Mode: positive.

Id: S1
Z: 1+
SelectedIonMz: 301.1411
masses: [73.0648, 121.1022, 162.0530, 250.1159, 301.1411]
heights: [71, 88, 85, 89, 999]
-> Composition C16H22NaO4+; not identified further. Another ion of the same compound would help confirm this. Retention 31.5 min.

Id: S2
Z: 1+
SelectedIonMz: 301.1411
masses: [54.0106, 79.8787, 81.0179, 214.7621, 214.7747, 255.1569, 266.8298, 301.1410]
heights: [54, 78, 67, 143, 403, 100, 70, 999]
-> Composition C16H22NaO4+; not identified further. Another ion of the same compound would help confirm this. Retention 31.9 min.

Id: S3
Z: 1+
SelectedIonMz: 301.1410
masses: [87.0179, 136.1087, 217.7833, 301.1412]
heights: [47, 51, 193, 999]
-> Composition C16H22NaO4+; not identified further. Another ion of the same compound would help confirm this. Retention 32.3 min.

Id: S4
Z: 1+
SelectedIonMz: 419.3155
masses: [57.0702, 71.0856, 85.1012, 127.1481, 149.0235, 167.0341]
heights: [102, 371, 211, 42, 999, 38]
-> Formula candidates: C26H43O4+ (score 0.89, explains 71%). Assuming C26H43O4+: fragments: 149.0235 C8H5O3+, 127.1481 C9H19+, 85.1012 C6H13+, 71.0856 C5H11+, 57.0702 C4H9+. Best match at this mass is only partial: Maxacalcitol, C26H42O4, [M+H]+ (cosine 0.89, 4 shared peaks). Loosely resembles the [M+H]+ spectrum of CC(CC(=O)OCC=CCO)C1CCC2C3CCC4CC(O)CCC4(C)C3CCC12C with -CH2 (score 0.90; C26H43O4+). Retention 32.4 min.

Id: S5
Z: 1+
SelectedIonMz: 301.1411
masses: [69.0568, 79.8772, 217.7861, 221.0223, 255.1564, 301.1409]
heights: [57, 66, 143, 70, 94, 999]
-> Composition C16H22NaO4+; not identified further. Another ion of the same compound would help confirm this. Retention 32.6 min.

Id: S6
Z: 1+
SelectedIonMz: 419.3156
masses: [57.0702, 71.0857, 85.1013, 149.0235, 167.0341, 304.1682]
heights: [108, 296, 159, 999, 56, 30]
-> Formula candidates: C26H43O4+ (score 0.90, explains 75%). Assuming C26H43O4+: main product ions: 167.0341 C8H7O4+, 149.0235 C8H5O3+, 85.1013 C6H13+, 71.0857 C5H11+, 57.0702 C4H9+. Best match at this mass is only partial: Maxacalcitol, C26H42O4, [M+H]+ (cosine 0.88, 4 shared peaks). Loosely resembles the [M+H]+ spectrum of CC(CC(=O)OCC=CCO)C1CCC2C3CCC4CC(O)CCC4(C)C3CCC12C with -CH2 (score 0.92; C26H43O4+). Retention 32.7 min.

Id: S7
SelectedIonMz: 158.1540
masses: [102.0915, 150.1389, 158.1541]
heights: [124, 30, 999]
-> Likely formula C9H19NO ([M+H]+, ion C9H20NO+). This scan alone may not settle the call. Retention 32.8 min.
Assigned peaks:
  158.1541 = C9H20NO+ precursor
  102.0915 = C5H12NO+ (loss of C4H8)

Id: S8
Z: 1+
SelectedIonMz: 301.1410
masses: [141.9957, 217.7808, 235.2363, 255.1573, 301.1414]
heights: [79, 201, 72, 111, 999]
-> Composition C16H22NaO4+; not identified further. Another ion of the same compound would help confirm this. Retention 33.0 min.

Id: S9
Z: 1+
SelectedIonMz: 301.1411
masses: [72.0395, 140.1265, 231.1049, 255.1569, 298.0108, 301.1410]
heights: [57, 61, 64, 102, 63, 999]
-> Composition C16H22NaO4+; not identified further. Another ion of the same compound would help confirm this. Retention 33.3 min.

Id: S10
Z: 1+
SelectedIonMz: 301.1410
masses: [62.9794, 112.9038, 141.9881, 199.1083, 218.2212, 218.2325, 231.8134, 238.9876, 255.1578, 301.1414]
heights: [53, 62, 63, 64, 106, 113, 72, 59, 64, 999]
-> Composition C16H22NaO4+; not identified further. Another ion of the same compound would help confirm this. Retention 33.7 min.

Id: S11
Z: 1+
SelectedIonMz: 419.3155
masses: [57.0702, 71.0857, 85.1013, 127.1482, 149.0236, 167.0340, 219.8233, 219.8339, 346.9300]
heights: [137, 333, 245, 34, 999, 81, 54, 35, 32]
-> Formula candidates: C26H43O4+ (score 0.89, explains 74%). Assuming C26H43O4+: fragment formulas: 167.0340 C8H7O4+, 149.0236 C8H5O3+, 85.1013 C6H13+, 71.0857 C5H11+, 57.0702 C4H9+. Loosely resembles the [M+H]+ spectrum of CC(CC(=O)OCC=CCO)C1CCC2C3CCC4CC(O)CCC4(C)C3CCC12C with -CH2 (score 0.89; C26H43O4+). Retention 33.7 min.

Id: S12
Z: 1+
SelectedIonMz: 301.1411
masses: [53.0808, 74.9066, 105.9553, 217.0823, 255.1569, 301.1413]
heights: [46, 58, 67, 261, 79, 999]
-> Composition C16H22NaO4+; not identified further. Another ion of the same compound would help confirm this. Retention 34.0 min.

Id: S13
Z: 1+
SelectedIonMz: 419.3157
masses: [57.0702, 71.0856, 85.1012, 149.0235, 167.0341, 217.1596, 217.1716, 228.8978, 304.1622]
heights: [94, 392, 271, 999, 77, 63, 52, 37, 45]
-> Formula candidates: C26H43O4+ (score 0.86, explains 55%). The first would be C26H42O4 as [M+H]+. Assuming C26H43O4+: main product ions: 217.1596 C15H21O+, 167.0341 C8H7O4+, 149.0235 C8H5O3+, 85.1012 C6H13+, 71.0856 C5H11+, 57.0702 C4H9+. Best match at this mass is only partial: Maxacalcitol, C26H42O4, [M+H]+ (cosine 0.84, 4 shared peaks). Retention 34.1 min.

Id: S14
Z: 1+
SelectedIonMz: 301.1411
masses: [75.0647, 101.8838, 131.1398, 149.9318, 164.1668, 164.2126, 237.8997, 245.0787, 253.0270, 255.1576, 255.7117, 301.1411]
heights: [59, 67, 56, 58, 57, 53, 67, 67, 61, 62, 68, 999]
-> Composition C16H22NaO4+; not identified further. Another ion of the same compound would help confirm this. Retention 34.4 min.

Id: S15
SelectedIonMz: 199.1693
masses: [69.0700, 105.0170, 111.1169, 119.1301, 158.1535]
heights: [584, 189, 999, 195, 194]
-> Likely formula C12H22O2 ([M+H]+, ion C12H23O2+). Retention 34.4 min.
Assigned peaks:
  111.1169 = C8H15+ (loss of C4H8O2)
  69.0700 = C5H9+
Structure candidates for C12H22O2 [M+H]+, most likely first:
  1-Octen-3-yl butyrate, C=CC(CCCCC)OC(=O)CCC (0.34)
  something else (0.66)

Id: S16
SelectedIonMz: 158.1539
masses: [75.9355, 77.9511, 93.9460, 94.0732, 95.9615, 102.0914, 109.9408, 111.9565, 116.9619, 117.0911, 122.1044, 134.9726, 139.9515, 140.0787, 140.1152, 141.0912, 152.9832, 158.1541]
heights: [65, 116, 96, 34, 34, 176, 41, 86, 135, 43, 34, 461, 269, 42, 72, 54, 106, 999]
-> Composition C9H20NO+; not identified further. This scan alone may not settle the call. Retention 34.6 min.

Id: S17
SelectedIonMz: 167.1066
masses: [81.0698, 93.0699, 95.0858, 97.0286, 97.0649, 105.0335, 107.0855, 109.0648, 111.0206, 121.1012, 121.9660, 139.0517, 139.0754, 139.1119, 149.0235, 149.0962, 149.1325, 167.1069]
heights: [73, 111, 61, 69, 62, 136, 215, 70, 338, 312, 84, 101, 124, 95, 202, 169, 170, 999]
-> Likely formula C10H14O2 ([M+H]+, ion C10H15O2+). Retention 34.6 min.
Assigned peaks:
  167.1069 = C10H15O2+ precursor
  149.0962 = C10H13O+ (loss of H2O)
  139.1119 = C9H15O+ (loss of CO)
  139.0754 = C8H11O2+ (loss of C2H4)
  121.1012 = C9H13+ (loss of CH2O2)
  109.0648 = C7H9O+ (loss of C3H6O)
  107.0855 = C8H11+ (loss of C2H4O2)
  105.0335 = C7H5O+ (loss of C3H10O)
  97.0649 = C6H9O+ (loss of C4H6O)
  97.0286 = C5H5O2+ (loss of C5H10)
  95.0858 = C7H11+ (loss of C3H4O2)
  93.0699 = C7H9+ (loss of C3H6O2)
  81.0698 = C6H9+ (loss of C4H6O2)

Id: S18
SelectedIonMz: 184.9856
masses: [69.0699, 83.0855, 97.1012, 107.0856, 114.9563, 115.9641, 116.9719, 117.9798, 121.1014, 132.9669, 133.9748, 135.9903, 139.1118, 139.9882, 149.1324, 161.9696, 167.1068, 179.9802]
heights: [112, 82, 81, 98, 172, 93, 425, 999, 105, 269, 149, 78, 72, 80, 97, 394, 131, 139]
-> Reads as inorganic or metal-containing ion. Retention 34.6 min.

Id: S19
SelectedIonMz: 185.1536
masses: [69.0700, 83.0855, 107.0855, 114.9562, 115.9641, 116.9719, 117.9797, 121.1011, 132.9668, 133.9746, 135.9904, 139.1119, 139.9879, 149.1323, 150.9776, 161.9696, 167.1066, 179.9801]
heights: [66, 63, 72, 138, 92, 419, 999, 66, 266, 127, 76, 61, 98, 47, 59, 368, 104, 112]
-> Composition C11H21O2+; not identified further. This scan alone may not settle the call. Much of the strong signal is not assigned to this ion. Retention 34.7 min.

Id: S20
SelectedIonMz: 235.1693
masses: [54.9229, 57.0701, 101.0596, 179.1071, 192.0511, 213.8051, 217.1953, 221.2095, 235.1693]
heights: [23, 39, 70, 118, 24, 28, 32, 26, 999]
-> Likely formula C15H22O2 ([M+H]+, ion C15H23O2+). This scan alone may not settle the call. Retention 34.7 min.
Assigned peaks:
  235.1693 = C15H23O2+ precursor
  179.1071 = C11H15O2+ (loss of C4H8)
  101.0596 = C5H9O2+
  57.0701 = C4H9+
Structure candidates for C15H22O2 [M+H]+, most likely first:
  3,5-Ditert-butyl-4-hydroxybenzaldehyde, CC(C)(C)c1cc(C=O)cc(C(C)(C)C)c1O (0.24)
  butyl 4-tert-butylbenzoate, CCCCOC(=O)c1ccc(C(C)(C)C)cc1 (0.03)
  something else (0.73)

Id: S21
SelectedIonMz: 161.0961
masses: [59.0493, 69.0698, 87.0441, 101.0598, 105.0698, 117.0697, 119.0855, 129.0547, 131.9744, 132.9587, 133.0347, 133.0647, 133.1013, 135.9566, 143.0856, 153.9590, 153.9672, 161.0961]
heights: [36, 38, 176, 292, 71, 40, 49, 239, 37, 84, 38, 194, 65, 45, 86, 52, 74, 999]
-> Ion formula probably C11H13O+. Retention 34.7 min.

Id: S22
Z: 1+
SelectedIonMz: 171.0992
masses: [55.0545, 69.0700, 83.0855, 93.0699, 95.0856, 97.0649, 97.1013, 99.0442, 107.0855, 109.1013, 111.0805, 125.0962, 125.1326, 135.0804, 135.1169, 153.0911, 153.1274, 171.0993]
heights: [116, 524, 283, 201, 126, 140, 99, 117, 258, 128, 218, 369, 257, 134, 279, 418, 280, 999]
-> Fragments with one fitting formula: 99.0442 C5H7O2+, 97.0649 C6H9O+. Retention 34.7 min.

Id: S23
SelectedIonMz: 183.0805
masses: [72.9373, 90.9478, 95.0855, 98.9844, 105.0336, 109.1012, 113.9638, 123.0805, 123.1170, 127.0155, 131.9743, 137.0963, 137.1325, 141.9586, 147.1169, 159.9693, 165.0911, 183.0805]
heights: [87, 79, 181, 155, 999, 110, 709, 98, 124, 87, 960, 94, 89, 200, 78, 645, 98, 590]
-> [M+H]+ of C13H10O; best candidate, uncertain: Benzophenone, O=C(c1ccccc1)c1ccccc1. Much of the strong signal is not assigned to this ion. Retention 34.7 min.

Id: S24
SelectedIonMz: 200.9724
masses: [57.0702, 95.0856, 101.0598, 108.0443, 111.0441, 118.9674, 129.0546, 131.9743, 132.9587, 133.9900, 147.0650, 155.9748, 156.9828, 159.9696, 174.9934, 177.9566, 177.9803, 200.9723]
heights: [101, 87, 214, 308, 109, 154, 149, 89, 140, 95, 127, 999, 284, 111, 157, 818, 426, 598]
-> Losses from the precursor: CO2 to 156.9828. Retention 34.7 min.

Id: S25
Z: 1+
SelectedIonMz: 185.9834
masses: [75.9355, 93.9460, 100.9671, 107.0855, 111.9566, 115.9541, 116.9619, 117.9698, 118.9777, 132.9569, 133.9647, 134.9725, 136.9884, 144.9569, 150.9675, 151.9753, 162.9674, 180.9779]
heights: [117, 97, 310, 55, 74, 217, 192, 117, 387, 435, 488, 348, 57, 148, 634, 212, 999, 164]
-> Reads as inorganic or metal-containing ion. Retention 34.7 min.

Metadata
Acquired on: Q Exactive HF
Preparation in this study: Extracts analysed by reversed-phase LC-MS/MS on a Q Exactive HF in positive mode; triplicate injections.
Run details: run type: pooled QC; method: positive mode LC-MS/MS, Q Exactive HF
Data set: DOM Interlab-LCMS 2021 - Lab24
Keywords: InterLab Study, DOM
